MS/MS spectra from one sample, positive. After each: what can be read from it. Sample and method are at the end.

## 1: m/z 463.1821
>50%: 86.0967 [C5H12N+],463.1837 [C24H28N2NaO6+ (precursor)]
15-50%: 70.0655 [C4H8N+],72.0811 [C4H10N+],84.0809 [C5H10N+],120.0809
4-15%: 84.0446 [C4H6NO+],110.0714,116.0708 [C5H10NO2+],130.0653 [C9H8N+],132.1022 [C6H14NO2+],136.0756 [C8H10NO+],156.0773,157.1342 [C8H17N2O+],166.0866 [C9H12NO2+]
<4%: 55.0549 [C4H7+],69.0702 [C5H9+],93.0701 [C7H9+],130.0864 [C6H12NO2+],150.0584,287.1363 [C14H20N2NaO3+]
Call: Likely Diferuloyl putrescine, COc1cc(C=CC(=O)NCCCCNC(=O)C=Cc2ccc(O)c(OC)c2)ccc1O (C24H28N2O6, [M+Na]+). This ion alone may not settle the call. (p = 0.88). Retention time: 189 s.

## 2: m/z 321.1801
>50%: 86.0967 [C5H12N+],126.0916 [C7H12NO+],150.0916 [C9H12NO+],168.1022 [C9H14NO2+],178.0864 [C10H12NO2+]
15-50%: 55.0549 [C4H7+],70.0655 [C4H8N+],81.0702 [C6H9+],83.0858 [C6H11+],108.0808 [C7H10N+],120.0810,128.1071 [C7H14NO+],136.0762 [C8H10NO+],166.0867 [C9H12NO2+],196.0970 [C10H14NO3+],275.1755 [C16H23N2O2+ (CH2O2 lost)],303.1705 [C17H23N2O3+ (H2O lost)]
4-15%: 69.0704 [C5H9+],72.0813 [C4H10N+],105.0700 [C8H9+],169.1057,304.2635
Call: C17H25N2O4+; most likely C17H24N2O4 as [M+H]+. No structure assigned. This scan alone may not settle the call. (p = 0.76). Retention time: 189 s.

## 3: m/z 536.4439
>50%: 70.0655 [C4H8N+],86.0966 [C5H12N+],120.0810,536.4422 [C31H58N3O4+ (precursor)]
15-50%: 72.0812 [C4H10N+],84.0810 [C5H10N+]
4-15%: 69.0704 [C5H9+],84.0447 [C4H6NO+],89.0598,110.0715 [C5H8N3+],116.0708 [C5H10NO2+],129.1024,130.0864 [C6H12NO2+],132.1019 [C6H14NO2+],136.0762 [C8H10NO+],159.0924 [C10H11N2+],183.1496 [C10H19N2O+],185.1644 [C10H21N2O+],213.1605 [C11H21N2O2+],244.1651 [C11H22N3O3+],279.1712 [C15H23N2O3+],299.0627
Call: C31H58N3O4+; most likely C31H57N3O4 as [M+H]+. No structure assigned. (p = 0.89). Retention time: 189 s.

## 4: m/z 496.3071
>50%: 184.0736 [C5H15NO4P+]
15-50%: 70.0655 [C4H8N+],86.0966 [C5H12N+],120.0810
4-15%: 72.0811 [C4H10N+],84.0811 [C5H10N+],104.1071 [C5H14NO+],125.0001 [C2H6O4P+],185.0769
Call: C23H47NO8P+; most likely C23H46NO8P as [M+H]+. No structure assigned. Class: Glycerophospholipids. (p = 0.92). Retention time: 190 s.

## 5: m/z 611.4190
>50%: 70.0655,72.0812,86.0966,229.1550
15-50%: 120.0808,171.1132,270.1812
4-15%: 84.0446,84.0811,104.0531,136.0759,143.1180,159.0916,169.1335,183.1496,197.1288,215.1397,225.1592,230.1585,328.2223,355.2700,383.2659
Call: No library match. No formula scored well. Low-mass fragments fit 159.0916 C10H11N2+, 86.0966 C5H12N+, 84.0811 C5H10N+, 84.0446 C4H6NO+, 72.0812 C4H10N+, 70.0655 C4H8N+. Retention time: 190 s.

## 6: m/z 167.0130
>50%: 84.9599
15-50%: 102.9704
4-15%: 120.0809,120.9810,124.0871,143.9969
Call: Reads as inorganic or metal-containing ion. (p = 0.80). Retention time: 191 s.

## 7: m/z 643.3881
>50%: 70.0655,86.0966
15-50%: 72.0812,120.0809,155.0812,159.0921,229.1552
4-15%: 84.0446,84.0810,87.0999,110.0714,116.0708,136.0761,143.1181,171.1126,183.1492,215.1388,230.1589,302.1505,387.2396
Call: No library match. No formula scored well. Low-mass fragments fit 86.0966 C5H12N+, 84.0810 C5H10N+, 84.0446 C4H6NO+, 72.0812 C4H10N+, 70.0655 C4H8N+. Retention time: 192 s.

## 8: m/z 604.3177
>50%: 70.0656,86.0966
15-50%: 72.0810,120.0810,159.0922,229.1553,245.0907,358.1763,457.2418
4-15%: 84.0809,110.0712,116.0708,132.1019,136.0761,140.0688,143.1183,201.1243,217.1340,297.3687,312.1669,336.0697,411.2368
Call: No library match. No formula scored well. Low-mass fragments fit 143.1183 C7H15N2O+, 116.0708 C5H10NO2+, 86.0966 C5H12N+, 84.0809 C5H10N+, 72.0810 C4H10N+, 70.0656 C4H8N+. Retention time: 198 s.

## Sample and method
Source: Mus musculus
Acquired on: QExactive
Study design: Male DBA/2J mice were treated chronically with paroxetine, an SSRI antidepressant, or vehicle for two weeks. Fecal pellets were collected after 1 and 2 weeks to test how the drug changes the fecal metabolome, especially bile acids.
Time: 2 weeks
Strain: DBA/2J
Material: feces
Data set: Mouse Paroxetine administration
MassIVE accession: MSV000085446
